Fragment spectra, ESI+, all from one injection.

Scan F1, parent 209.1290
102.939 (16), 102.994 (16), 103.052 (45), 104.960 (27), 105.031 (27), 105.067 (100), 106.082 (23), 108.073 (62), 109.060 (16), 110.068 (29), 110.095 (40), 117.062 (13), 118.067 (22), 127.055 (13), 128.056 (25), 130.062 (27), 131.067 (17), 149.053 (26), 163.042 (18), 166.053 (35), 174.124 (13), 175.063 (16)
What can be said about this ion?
Possibly a dimer of the ion at 105.067. Formula: undetermined. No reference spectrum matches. RT = 16.9 min

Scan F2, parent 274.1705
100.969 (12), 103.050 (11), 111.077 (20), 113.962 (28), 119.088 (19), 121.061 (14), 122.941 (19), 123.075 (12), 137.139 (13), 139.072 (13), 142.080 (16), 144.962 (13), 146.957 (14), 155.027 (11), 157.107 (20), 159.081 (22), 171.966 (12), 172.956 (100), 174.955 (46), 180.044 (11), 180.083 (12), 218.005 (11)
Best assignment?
Formula: undetermined. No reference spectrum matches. RT = 16.9 min

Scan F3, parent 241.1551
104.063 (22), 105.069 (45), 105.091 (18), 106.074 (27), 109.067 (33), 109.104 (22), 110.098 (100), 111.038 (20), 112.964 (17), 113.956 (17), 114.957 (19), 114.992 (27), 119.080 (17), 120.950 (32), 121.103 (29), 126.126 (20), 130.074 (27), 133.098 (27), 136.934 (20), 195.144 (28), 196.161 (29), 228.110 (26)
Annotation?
Best ion formula, uncertain: C12H21N2O3+. This scan alone may not settle the call. Much of the strong signal is not assigned to this ion. RT = 16.9 min

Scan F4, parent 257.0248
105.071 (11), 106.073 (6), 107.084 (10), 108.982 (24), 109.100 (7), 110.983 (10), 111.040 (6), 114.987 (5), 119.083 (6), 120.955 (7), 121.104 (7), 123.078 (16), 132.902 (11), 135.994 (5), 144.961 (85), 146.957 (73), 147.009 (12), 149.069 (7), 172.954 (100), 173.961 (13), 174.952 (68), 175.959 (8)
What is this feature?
Reads as inorganic or metal-containing ion. (p = 0.80). RT = 17.0 min

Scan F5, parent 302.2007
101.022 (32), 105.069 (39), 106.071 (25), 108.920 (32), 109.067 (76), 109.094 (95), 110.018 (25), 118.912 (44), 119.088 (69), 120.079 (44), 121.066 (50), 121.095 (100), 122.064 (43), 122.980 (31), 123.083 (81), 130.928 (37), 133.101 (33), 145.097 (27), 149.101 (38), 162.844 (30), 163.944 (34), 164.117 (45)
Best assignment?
Formula: undetermined. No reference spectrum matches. RT = 17.1 min

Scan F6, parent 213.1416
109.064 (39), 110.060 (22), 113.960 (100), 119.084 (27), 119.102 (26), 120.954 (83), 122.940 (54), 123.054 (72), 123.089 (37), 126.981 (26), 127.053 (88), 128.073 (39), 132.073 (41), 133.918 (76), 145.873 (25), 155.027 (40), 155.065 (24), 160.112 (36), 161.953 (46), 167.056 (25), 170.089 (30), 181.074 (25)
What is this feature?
Formula: undetermined. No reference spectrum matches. RT = 17.2 min

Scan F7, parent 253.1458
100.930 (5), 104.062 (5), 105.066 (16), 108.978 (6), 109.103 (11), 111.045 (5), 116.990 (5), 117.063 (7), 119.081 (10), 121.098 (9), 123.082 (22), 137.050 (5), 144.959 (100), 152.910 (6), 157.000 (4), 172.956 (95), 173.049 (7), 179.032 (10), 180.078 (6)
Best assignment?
Formula: undetermined. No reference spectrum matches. RT = 17.2 min

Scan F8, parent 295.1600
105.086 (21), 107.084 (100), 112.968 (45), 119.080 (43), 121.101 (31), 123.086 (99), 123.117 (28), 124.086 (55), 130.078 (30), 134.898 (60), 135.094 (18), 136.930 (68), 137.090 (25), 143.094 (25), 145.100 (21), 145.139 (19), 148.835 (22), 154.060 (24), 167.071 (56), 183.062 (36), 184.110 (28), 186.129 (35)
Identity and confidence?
Formula: undetermined. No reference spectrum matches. RT = 17.2 min

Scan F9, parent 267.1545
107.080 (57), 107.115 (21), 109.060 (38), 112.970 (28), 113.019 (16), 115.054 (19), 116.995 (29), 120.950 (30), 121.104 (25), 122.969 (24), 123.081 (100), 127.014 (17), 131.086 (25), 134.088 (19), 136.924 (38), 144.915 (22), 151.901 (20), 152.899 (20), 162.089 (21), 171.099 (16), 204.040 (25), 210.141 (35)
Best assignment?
Fragments with one fitting formula: 131.086 C10H11+. Formula: undetermined. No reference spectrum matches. RT = 17.3 min

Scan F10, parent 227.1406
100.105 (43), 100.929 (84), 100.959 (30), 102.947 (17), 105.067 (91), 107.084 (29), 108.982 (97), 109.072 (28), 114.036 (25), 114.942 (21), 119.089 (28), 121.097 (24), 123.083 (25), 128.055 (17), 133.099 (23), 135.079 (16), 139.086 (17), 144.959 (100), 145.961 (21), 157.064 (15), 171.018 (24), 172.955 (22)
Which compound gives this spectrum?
Fragments with one fitting formula: 121.097 C4H13N2O2+. Formula: undetermined. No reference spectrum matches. RT = 17.3 min

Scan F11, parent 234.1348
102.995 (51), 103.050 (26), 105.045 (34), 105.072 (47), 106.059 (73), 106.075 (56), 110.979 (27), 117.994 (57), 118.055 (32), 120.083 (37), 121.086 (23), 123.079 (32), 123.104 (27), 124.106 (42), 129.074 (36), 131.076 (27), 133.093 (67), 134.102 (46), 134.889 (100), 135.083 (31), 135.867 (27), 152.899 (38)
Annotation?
Fragments with one fitting formula: 105.045 C6H5N2+. Formula: undetermined. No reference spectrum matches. RT = 17.4 min

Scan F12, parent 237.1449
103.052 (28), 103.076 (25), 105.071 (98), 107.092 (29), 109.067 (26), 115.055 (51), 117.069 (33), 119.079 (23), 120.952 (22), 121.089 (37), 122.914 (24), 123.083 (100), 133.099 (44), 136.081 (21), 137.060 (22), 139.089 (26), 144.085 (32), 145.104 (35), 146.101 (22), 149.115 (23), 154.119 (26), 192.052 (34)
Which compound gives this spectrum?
Formula: undetermined. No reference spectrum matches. RT = 17.4 min

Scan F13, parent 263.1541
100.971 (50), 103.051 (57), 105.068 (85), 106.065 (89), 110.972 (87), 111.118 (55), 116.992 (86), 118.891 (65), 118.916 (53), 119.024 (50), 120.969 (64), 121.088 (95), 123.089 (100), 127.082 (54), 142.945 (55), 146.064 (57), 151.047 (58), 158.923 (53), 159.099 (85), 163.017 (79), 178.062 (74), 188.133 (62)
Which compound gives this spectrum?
Fragments with one fitting formula: 106.065 C7H8N+, 103.051 C3H7N2O2+. Formula: undetermined. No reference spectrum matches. RT = 17.4 min

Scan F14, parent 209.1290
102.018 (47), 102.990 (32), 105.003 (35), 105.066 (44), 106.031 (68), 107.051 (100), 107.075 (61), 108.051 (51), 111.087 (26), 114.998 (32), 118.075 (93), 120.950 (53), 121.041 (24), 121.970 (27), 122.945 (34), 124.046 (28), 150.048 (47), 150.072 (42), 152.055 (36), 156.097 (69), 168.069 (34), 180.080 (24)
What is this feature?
Fragments with one fitting formula: 105.066 C3H9N2O2+. Formula: undetermined. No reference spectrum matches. RT = 17.4 min

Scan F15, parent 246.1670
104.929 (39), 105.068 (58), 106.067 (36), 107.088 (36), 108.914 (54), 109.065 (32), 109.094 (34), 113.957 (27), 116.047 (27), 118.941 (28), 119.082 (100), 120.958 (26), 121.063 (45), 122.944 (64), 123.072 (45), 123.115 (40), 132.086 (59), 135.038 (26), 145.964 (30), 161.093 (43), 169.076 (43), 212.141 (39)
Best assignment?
Formula: undetermined. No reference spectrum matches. RT = 17.4 min

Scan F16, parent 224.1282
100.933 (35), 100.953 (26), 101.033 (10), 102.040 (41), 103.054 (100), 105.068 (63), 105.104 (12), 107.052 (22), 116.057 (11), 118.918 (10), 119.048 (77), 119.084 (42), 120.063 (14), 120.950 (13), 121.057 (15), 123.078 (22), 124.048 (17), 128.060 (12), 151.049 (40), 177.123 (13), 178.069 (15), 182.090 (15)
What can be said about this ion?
Best ion formula, uncertain: C12H18NO3+. Much of the strong signal is not assigned to this ion. RT = 17.5 min

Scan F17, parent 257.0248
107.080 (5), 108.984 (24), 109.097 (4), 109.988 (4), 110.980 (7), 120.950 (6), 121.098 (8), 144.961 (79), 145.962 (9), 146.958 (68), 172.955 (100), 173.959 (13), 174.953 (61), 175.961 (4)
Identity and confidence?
Reads as inorganic or metal-containing ion. (p = 0.80). RT = 17.5 min

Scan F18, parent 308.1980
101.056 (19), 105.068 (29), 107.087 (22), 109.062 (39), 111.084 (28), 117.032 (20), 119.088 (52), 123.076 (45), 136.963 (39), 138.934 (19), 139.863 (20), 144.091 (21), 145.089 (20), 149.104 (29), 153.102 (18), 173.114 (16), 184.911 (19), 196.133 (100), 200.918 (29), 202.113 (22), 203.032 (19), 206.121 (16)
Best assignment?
Fragments with one fitting formula: 153.102 C8H13N2O+. Formula: undetermined. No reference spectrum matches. RT = 17.5 min

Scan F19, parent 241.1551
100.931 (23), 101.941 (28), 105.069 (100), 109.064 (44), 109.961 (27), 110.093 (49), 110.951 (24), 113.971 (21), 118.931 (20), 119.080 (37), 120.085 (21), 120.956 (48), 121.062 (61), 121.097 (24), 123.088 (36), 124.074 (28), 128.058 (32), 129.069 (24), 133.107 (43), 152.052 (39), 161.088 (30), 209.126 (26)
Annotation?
Best ion formula, uncertain: C12H21N2O3+. This scan alone may not settle the call. Much of the strong signal is not assigned to this ion. RT = 17.5 min

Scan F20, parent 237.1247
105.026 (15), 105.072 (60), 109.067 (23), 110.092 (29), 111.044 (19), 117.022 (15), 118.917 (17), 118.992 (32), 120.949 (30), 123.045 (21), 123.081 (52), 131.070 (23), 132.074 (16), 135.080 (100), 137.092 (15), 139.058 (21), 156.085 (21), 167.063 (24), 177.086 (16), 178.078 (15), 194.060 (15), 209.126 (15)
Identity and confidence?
Fragments with one fitting formula: 135.080 C9H11O+, 131.070 C6H11O3+, 123.045 C7H7O2+, 111.044 C6H7O2+. Formula: undetermined. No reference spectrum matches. RT = 17.6 min

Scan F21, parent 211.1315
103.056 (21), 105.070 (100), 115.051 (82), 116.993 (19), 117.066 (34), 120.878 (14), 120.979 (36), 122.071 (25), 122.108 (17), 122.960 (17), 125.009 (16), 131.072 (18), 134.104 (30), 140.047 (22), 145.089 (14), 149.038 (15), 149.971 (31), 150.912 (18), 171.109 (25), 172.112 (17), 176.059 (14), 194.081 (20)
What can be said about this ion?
Fragments with one fitting formula: 122.071 C6H8N3+, 105.070 C8H9+. Formula: undetermined. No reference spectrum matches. RT = 17.7 min

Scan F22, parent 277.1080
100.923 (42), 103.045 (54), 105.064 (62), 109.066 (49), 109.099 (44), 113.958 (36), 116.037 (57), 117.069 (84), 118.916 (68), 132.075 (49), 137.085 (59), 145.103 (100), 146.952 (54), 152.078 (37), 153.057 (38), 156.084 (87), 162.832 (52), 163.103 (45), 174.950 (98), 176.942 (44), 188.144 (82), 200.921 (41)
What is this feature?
Best ion formula, uncertain: C15H17O5+. This scan alone may not settle the call. Much of the strong signal is not assigned to this ion. RT = 17.7 min

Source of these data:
Listed for the study as a whole: rat, mouse
Mass spectrometer: 6530 QTOF/MS
Preparation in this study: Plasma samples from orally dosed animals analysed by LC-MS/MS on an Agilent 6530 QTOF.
This injection: material: plasma; time: 2 h
Project: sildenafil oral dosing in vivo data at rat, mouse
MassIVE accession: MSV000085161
